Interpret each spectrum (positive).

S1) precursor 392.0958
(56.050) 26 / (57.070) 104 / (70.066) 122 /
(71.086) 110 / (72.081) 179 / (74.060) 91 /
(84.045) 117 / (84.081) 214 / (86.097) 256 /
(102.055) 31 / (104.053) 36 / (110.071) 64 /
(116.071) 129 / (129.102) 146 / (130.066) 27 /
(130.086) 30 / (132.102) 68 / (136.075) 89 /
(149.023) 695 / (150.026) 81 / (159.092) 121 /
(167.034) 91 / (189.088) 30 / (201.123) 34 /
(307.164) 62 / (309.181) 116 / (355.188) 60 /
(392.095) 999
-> Ion formula probably C16H19NNaO9+. Another ion of the same compound would help confirm this. Confidence 0.52. tR 1.1 min.
Assigned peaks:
  m/z 57.070 C4H9+
  m/z 70.066 C4H8N+
  m/z 71.086 C5H11+
  m/z 72.081 C4H10N+
  m/z 74.060 C3H8NO+
  m/z 84.045 C4H6NO+
  m/z 84.081 C5H10N+
  m/z 86.097 C5H12N+
  m/z 102.055 C4H8NO2+
  m/z 116.071 C5H10NO2+
  m/z 130.086 C6H12NO2+
  m/z 132.102 C6H14NO2+
  m/z 136.075 C8H10NO+
  m/z 149.023 C8H5O3+
  m/z 167.034 C8H7O4+
  m/z 189.088 C10H14NaO2+
  m/z 392.095 precursor

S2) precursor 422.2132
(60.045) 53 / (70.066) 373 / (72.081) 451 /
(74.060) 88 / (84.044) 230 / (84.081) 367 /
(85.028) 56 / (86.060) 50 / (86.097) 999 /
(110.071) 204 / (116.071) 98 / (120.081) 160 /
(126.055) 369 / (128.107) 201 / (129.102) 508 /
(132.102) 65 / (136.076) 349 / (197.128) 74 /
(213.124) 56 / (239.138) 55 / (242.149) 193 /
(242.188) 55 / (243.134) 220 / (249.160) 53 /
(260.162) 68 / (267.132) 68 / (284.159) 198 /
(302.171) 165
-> Ion formula probably C17H32N3O9+. Another ion of the same compound would help confirm this. Confidence 0.81. tR 1.1 min.
Assigned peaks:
  m/z 60.045 C2H6NO+
  m/z 70.066 C4H8N+
  m/z 72.081 C4H10N+
  m/z 74.060 C3H8NO+
  m/z 84.044 C4H6NO+
  m/z 84.081 C5H10N+
  m/z 85.028 C4H5O2+
  m/z 86.060 C4H8NO+
  m/z 86.097 C5H12N+
  m/z 110.071 C5H8N3+
  m/z 116.071 C5H10NO2+
  m/z 120.081 C8H10N+
  m/z 126.055 C6H8NO2+
  m/z 128.107 C7H14NO+
  m/z 129.102 C6H13N2O+
  m/z 132.102 C6H14NO2+
  m/z 136.076 C8H10NO+
  m/z 197.128 C10H17N2O2+
  m/z 213.124 C10H17N2O3+
  m/z 239.138 C12H19N2O3+
  m/z 242.149 C11H20N3O3+
  m/z 243.134 C11H19N2O4+
  m/z 249.160 C14H21N2O2+
  m/z 284.159 C13H22N3O4+
  m/z 302.171 C13H24N3O5+

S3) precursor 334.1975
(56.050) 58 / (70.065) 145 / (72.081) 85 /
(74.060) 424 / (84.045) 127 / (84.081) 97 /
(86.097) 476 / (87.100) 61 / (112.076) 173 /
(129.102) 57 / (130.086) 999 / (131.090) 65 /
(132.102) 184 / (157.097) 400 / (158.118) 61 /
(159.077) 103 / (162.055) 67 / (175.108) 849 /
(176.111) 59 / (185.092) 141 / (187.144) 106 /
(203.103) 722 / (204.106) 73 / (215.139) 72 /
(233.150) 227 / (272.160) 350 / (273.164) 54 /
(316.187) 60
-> Tentatively Thr-Thr-Leu, CC(C)CC(NC(=O)C(NC(=O)C(N)C(C)O)C(C)O)C(=O)O or a related isomer (C14H27N3O6, [M+H]+). Class: Polypeptides. Confidence 0.51. tR 1.1 min.
Possible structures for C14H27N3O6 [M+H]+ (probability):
  Thr-Thr-Leu, CC(C)CC(NC(=O)C(NC(=O)C(N)C(C)O)C(C)O)C(=O)O: 0.15
  Thr-Thr-Ile, CCC(C)C(NC(=O)C(NC(=O)C(N)C(C)O)C(C)O)C(=O)O: 0.11
  not listed: 0.74
Assigned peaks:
  m/z 56.050 C3H6N+
  m/z 70.065 C4H8N+
  m/z 72.081 C4H10N+
  m/z 74.060 C3H8NO+
  m/z 84.045 C4H6NO+
  m/z 84.081 C5H10N+
  m/z 86.097 C5H12N+
  m/z 112.076 C6H10NO+
  m/z 129.102 C6H13N2O+
  m/z 130.086 C6H12NO2+
  m/z 132.102 C6H14NO2+
  m/z 157.097 C7H13N2O2+
  m/z 158.118 C8H16NO2+
  m/z 159.077 C6H11N2O3+
  m/z 162.055 C9H8NO2+
  m/z 175.108 C7H15N2O3+
  m/z 185.092 C8H13N2O3+
  m/z 187.144 C9H19N2O2+
  m/z 203.103 C8H15N2O4+
  m/z 215.139 C10H19N2O3+
  m/z 233.150 C10H21N2O4+
  m/z 272.160 C12H22N3O4+
  m/z 316.187 C14H26N3O5+

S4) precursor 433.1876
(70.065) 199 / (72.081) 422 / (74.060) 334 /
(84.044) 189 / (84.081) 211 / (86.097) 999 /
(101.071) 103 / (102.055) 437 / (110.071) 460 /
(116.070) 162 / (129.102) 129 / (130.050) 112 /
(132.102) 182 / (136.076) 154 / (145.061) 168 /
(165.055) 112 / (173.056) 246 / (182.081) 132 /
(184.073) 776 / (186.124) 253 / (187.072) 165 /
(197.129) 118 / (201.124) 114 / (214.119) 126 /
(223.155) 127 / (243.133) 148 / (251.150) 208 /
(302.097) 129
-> Fragments with one fitting formula: 145.061 C5H9N2O3+, 132.102 C6H14NO2+, 130.050 C5H8NO3+, 116.070 C5H10NO2+, 102.055 C4H8NO2+, 101.071 C4H9N2O+, 86.097 C5H12N+, 84.081 C5H10N+, 84.044 C4H6NO+, 74.060 C3H8NO+, 72.081 C4H10N+, 70.065 C4H8N+. tR 1.1 min.

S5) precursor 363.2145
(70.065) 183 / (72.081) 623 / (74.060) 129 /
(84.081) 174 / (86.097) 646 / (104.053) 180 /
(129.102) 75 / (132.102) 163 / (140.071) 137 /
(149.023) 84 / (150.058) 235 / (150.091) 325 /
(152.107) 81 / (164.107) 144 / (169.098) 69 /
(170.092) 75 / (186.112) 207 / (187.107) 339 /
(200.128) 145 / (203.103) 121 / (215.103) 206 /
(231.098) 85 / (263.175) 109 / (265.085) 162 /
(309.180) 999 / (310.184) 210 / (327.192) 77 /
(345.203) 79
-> Ion formula probably C16H31N2O7+. This scan alone may not settle the call. Confidence 0.68. tR 1.1 min.
Assigned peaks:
  m/z 70.065 C4H8N+
  m/z 72.081 C4H10N+
  m/z 74.060 C3H8NO+
  m/z 84.081 C5H10N+
  m/z 86.097 C5H12N+
  m/z 129.102 C6H13N2O+
  m/z 132.102 C6H14NO2+
  m/z 140.071 C7H10NO2+
  m/z 149.023 C8H5O3+
  m/z 150.091 C9H12NO+
  m/z 152.107 C9H14NO+
  m/z 164.107 C10H14NO+
  m/z 169.098 C8H13N2O2+
  m/z 186.112 C9H16NO3+
  m/z 187.107 C8H15N2O3+
  m/z 200.128 C10H18NO3+
  m/z 203.103 C8H15N2O4+
  m/z 215.103 C9H15N2O4+
  m/z 231.098 C9H15N2O5+
  m/z 263.175 C15H23N2O2+
  m/z 309.180 C16H25N2O4+
  m/z 327.192 C16H27N2O5+
  m/z 345.203 C16H29N2O6+

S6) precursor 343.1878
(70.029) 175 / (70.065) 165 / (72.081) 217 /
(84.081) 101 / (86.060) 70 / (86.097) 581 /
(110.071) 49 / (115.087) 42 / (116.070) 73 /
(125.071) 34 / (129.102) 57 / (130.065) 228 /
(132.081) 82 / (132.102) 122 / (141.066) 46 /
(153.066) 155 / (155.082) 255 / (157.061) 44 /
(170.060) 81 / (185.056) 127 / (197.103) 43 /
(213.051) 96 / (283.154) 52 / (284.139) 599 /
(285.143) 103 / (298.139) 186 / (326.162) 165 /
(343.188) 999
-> Ion formula probably C17H23N6O2+. Confidence 0.66. tR 1.1 min.
Possible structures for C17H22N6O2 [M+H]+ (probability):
  NC(N)=NCCCC1NC(=O)C(Cc2c[nH]c3ccccc23)NC1=O: 0.35
  not listed: 0.65
Assigned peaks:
  m/z 70.029 C3H4NO+
  m/z 70.065 C4H8N+
  m/z 72.081 C4H10N+
  m/z 84.081 C5H10N+
  m/z 86.060 C4H8NO+
  m/z 86.097 C5H12N+
  m/z 110.071 C5H8N3+
  m/z 115.087 C5H11N2O+
  m/z 116.070 C5H10NO2+
  m/z 125.071 C6H9N2O+
  m/z 129.102 C6H13N2O+
  m/z 130.065 C9H8N+
  m/z 132.081 C9H10N+
  m/z 132.102 C6H14NO2+
  m/z 141.066 C6H9N2O2+
  m/z 153.066 C7H9N2O2+
  m/z 155.082 C7H11N2O2+
  m/z 170.060 C11H8NO+
  m/z 197.103 C8H13N4O2+
  m/z 213.051 C9H5N6O+
  m/z 283.154 C16H19N4O+
  m/z 284.139 C16H18N3O2+
  m/z 326.162 C17H20N5O2+
  m/z 343.188 precursor

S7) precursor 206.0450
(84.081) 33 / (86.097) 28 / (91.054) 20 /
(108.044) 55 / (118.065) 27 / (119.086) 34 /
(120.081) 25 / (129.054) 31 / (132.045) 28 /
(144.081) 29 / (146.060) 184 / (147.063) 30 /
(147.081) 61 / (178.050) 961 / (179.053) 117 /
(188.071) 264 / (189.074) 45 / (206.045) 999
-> Likely xanthurenic acid, O=C(O)c1cc(O)c2cccc(O)c2n1 (C10H7NO4, [M+H]+). Confidence 0.74. tR 1.1 min.
Possible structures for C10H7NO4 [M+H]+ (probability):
  xanthurenic acid, O=C(O)c1cc(O)c2cccc(O)c2n1: 0.74
  not listed: 0.26
Assigned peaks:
  m/z 108.044 C6H6NO+
  m/z 178.050 C9H8NO3+
  m/z 206.045 precursor

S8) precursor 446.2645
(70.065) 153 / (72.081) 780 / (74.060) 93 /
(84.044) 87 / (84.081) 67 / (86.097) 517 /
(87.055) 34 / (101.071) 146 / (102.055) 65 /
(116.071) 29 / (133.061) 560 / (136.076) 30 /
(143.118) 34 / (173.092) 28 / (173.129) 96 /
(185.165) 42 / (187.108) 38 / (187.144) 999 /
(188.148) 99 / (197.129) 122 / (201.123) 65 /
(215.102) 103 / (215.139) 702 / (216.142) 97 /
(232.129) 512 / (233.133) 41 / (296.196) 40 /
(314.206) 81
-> Candidate ion formulas, none certain: C24H36N3O5+ 0.28. Fragments with one fitting formula: 102.055 C4H8NO2+, 101.071 C4H9N2O+, 86.097 C5H12N+, 84.081 C5H10N+, 84.044 C4H6NO+, 74.060 C3H8NO+, 72.081 C4H10N+, 70.065 C4H8N+. tR 1.2 min.

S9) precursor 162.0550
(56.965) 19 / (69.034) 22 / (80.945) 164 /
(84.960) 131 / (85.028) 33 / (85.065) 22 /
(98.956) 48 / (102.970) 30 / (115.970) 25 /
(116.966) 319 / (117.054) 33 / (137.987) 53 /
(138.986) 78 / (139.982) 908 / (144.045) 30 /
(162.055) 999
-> Reads as magnesium adduct ion (MgC3H12N3OS+). Confidence 0.56. tR 1.2 min.

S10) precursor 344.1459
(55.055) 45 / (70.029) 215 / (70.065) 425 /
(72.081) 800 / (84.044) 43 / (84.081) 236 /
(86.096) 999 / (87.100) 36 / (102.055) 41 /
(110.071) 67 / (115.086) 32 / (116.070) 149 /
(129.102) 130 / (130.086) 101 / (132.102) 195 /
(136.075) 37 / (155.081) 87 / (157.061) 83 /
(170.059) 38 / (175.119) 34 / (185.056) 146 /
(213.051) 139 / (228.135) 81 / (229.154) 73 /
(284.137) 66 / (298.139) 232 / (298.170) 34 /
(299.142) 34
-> Ion formula probably C14H22N3O7+. This scan alone may not settle the call. Confidence 0.62. tR 1.2 min.
Assigned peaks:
  m/z 55.055 C4H7+
  m/z 70.029 C3H4NO+
  m/z 70.065 C4H8N+
  m/z 72.081 C4H10N+
  m/z 84.044 C4H6NO+
  m/z 84.081 C5H10N+
  m/z 86.096 C5H12N+
  m/z 102.055 C4H8NO2+
  m/z 110.071 C5H8N3+
  m/z 116.070 C5H10NO2+
  m/z 129.102 C6H13N2O+
  m/z 130.086 C6H12NO2+
  m/z 132.102 C6H14NO2+
  m/z 155.081 C7H11N2O2+
  m/z 157.061 C6H9N2O3+
  m/z 185.056 C7H9N2O4+
  m/z 213.051 C8H9N2O5+
  m/z 228.135 C10H18N3O3+
  m/z 229.154 C11H21N2O3+
  m/z 298.139 C13H20N3O5+

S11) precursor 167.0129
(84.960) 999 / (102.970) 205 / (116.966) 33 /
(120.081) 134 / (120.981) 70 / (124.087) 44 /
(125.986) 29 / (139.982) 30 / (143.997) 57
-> Reads as calcium adduct ion (CaC5H7N2O2+). Confidence 0.86. tR 1.2 min.

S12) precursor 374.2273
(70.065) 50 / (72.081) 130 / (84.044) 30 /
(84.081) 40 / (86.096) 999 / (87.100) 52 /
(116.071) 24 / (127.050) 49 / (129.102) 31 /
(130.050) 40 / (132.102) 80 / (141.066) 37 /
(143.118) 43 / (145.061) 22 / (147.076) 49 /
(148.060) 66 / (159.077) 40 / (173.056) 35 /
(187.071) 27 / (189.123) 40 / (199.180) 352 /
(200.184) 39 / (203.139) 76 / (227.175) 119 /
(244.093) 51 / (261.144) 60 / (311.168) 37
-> C17H32N3O6+; most likely C17H31N3O6 as [M+H]+. No structure assigned. Confidence 0.99. tR 1.2 min.
Possible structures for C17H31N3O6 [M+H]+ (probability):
  Leu-Leu-Glu, CC(C)CC(N)C(=O)NC(CC(C)C)C(=O)NC(CCC(=O)O)C(=O)O: 0.11
  Ile-Leu-Glu, CCC(C)C(N)C(=O)NC(CC(C)C)C(=O)NC(CCC(=O)O)C(=O)O: 0.06
  Ile-Ile-Glu, CCC(C)C(N)C(=O)NC(C(=O)NC(CCC(=O)O)C(=O)O)C(C)CC: 0.04
  not listed: 0.79
Assigned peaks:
  m/z 70.065 C4H8N+
  m/z 72.081 C4H10N+
  m/z 86.096 C5H12N+
  m/z 127.050 C5H7N2O2+
  m/z 130.050 C5H8NO3+
  m/z 132.102 C6H14NO2+
  m/z 143.118 C7H15N2O+
  m/z 147.076 C5H11N2O3+
  m/z 148.060 C5H10NO4+
  m/z 159.077 C6H11N2O3+
  m/z 189.123 C8H17N2O3+
  m/z 199.180 C11H23N2O+
  m/z 203.139 C9H19N2O3+
  m/z 227.175 C12H23N2O2+
  m/z 244.093 C9H14N3O5+
  m/z 261.144 C11H21N2O5+

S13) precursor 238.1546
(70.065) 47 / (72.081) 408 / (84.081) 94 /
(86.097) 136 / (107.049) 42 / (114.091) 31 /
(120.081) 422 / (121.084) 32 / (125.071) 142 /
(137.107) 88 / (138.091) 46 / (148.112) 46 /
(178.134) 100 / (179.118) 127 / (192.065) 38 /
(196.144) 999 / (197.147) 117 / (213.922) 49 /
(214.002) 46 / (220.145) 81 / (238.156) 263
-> C12H20N3O2+; most likely C12H19N3O2 as [M+H]+. No structure assigned. Confidence 0.79. tR 1.2 min.
Assigned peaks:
  m/z 70.065 C4H8N+
  m/z 72.081 C4H10N+
  m/z 84.081 C5H10N+
  m/z 86.097 C5H12N+
  m/z 107.049 C7H7O+
  m/z 120.081 C8H10N+
  m/z 125.071 C6H9N2O+
  m/z 137.107 C8H13N2+
  m/z 138.091 C8H12NO+
  m/z 148.112 C10H14N+
  m/z 178.134 C10H16N3+
  m/z 179.118 C10H15N2O+
  m/z 196.144 C10H18N3O+
  m/z 220.145 C12H18N3O+
  m/z 238.156 precursor

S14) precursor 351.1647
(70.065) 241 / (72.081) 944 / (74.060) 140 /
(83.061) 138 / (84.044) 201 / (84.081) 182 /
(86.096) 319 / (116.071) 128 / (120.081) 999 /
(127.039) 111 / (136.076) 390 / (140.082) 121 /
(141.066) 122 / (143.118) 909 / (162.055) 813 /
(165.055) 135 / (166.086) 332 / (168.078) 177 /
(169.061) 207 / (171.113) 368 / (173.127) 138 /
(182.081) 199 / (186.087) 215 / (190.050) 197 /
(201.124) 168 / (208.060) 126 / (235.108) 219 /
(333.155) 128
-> Likely Gln-Gly-Phe, NC(=O)CCC(N)C(=O)NCC(=O)NC(Cc1ccccc1)C(=O)O or a close isomer (C16H22N4O5, [M+H]+). Confidence 0.73. tR 1.2 min.
Possible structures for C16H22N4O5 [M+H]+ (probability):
  Gln-Gly-Phe, NC(=O)CCC(N)C(=O)NCC(=O)NC(Cc1ccccc1)C(=O)O: 0.73
  not listed: 0.27
Assigned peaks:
  m/z 70.065 C4H8N+
  m/z 72.081 C4H10N+
  m/z 74.060 C3H8NO+
  m/z 83.061 C4H7N2+
  m/z 84.044 C4H6NO+
  m/z 84.081 C5H10N+
  m/z 86.096 C5H12N+
  m/z 116.071 C5H10NO2+
  m/z 120.081 C8H10N+
  m/z 127.039 C6H7O3+
  m/z 136.076 C8H10NO+
  m/z 140.082 C6H10N3O+
  m/z 141.066 C6H9N2O2+
  m/z 143.118 C7H15N2O+
  m/z 162.055 C9H8NO2+
  m/z 165.055 C9H9O3+
  m/z 166.086 C9H12NO2+
  m/z 168.078 C7H10N3O2+
  m/z 169.061 C7H9N2O3+
  m/z 171.113 C8H15N2O2+
  m/z 173.127 C8H17N2O2+
  m/z 182.081 C9H12NO3+
  m/z 186.087 C7H12N3O3+
  m/z 190.050 C10H8NO3+
  m/z 201.124 C9H17N2O3+
  m/z 208.060 C10H10NO4+
  m/z 235.108 C12H15N2O3+
  m/z 333.155 C16H21N4O4+

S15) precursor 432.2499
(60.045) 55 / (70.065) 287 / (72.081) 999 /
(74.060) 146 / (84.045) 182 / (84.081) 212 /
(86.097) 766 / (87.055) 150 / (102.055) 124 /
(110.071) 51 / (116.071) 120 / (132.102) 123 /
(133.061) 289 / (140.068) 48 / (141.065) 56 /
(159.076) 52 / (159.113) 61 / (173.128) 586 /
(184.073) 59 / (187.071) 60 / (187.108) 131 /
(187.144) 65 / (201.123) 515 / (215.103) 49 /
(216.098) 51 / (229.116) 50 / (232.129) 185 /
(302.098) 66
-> Fragments with one fitting formula: 159.076 C6H11N2O3+, 141.065 C6H9N2O2+, 132.102 C6H14NO2+, 116.071 C5H10NO2+, 102.055 C4H8NO2+, 87.055 C3H7N2O+, 86.097 C5H12N+, 84.081 C5H10N+, 84.045 C4H6NO+, 74.060 C3H8NO+, 72.081 C4H10N+, 70.065 C4H8N+, 60.045 C2H6NO+. tR 1.2 min.

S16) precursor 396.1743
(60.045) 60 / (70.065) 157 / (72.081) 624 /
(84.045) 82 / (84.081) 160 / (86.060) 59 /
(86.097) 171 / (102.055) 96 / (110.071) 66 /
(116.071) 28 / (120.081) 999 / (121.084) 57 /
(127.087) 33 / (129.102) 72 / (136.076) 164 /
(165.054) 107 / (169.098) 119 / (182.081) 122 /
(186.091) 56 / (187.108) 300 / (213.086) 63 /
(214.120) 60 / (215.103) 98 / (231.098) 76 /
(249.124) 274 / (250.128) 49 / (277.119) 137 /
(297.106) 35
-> Tentatively Asp-Val-Tyr, CC(C)C(NC(=O)C(N)CC(=O)O)C(=O)NC(Cc1ccc(O)cc1)C(=O)O or a related isomer (C18H25N3O7, [M+H]+). Confidence 0.57. tR 1.2 min.
Possible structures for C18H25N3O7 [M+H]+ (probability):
  Asp-Val-Tyr, CC(C)C(NC(=O)C(N)CC(=O)O)C(=O)NC(Cc1ccc(O)cc1)C(=O)O: 0.57
  Val-Asp-Tyr, CC(C)C(N)C(=O)NC(CC(=O)O)C(=O)NC(Cc1ccc(O)cc1)C(=O)O: 0.06
  not listed: 0.37
Assigned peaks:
  m/z 60.045 C2H6NO+
  m/z 70.065 C4H8N+
  m/z 72.081 C4H10N+
  m/z 84.045 C4H6NO+
  m/z 84.081 C5H10N+
  m/z 86.060 C4H8NO+
  m/z 86.097 C5H12N+
  m/z 102.055 C4H8NO2+
  m/z 110.071 C5H8N3+
  m/z 120.081 C8H10N+
  m/z 129.102 C6H13N2O+
  m/z 136.076 C8H10NO+
  m/z 165.054 C9H9O3+
  m/z 169.098 C8H13N2O2+
  m/z 182.081 C9H12NO3+
  m/z 186.091 C12H12NO+
  m/z 187.108 C8H15N2O3+
  m/z 213.086 C9H13N2O4+
  m/z 215.103 C9H15N2O4+
  m/z 231.098 C9H15N2O5+
  m/z 249.124 C13H17N2O3+
  m/z 277.119 C14H17N2O4+

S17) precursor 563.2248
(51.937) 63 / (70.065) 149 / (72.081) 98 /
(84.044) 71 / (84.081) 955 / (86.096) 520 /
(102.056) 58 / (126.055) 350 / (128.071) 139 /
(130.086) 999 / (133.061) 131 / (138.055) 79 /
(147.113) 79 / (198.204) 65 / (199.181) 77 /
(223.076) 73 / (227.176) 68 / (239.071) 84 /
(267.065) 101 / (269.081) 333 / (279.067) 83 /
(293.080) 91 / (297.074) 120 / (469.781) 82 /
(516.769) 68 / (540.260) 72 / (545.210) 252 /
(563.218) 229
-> Ion formula probably C27H35N2O11+. This scan alone may not settle the call. Confidence 0.69. tR 1.2 min.
Assigned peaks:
  m/z 70.065 C4H8N+
  m/z 72.081 C4H10N+
  m/z 84.044 C4H6NO+
  m/z 84.081 C5H10N+
  m/z 86.096 C5H12N+
  m/z 102.056 C4H8NO2+
  m/z 126.055 C6H8NO2+
  m/z 128.071 C6H10NO2+
  m/z 130.086 C6H12NO2+
  m/z 133.061 C4H9N2O3+
  m/z 138.055 C7H8NO2+
  m/z 147.113 C6H15N2O2+
  m/z 199.181 C11H23N2O+
  m/z 223.076 C15H11O2+
  m/z 227.176 C12H23N2O2+
  m/z 239.071 C15H11O3+
  m/z 267.065 C16H11O4+
  m/z 269.081 C16H13O4+
  m/z 279.067 C5H15N2O11+
  m/z 293.080 C18H13O4+
  m/z 297.074 C17H13O5+
  m/z 545.210 C27H33N2O10+
  m/z 563.218 precursor

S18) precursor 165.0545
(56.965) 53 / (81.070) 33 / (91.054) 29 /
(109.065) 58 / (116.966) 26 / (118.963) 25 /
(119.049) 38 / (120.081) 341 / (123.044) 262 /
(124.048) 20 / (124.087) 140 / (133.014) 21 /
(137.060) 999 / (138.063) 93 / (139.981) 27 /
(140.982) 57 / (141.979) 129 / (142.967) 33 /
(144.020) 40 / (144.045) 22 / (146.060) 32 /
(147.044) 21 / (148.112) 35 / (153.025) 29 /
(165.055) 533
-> Losses from the precursor: CO to 137.060, C2H2O to 123.044. tR 1.2 min.

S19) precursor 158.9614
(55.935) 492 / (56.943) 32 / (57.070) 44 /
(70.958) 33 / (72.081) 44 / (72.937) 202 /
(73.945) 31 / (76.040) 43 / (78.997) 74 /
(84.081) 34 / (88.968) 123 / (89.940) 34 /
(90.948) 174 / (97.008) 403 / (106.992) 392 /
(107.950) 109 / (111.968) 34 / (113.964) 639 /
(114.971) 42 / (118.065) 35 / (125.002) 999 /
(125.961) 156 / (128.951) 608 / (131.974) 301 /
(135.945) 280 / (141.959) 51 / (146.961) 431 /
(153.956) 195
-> Reads as inorganic or metal-containing ion. Confidence 0.80. tR 1.2 min.

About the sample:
Organism or sample type: Mus musculus
Mass spectrometer: Q Exactive
Preparation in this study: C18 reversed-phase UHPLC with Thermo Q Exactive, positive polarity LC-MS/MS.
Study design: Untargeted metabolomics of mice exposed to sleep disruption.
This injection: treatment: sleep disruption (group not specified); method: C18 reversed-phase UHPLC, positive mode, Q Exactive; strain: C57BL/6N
Data set: ONR MouseStudy
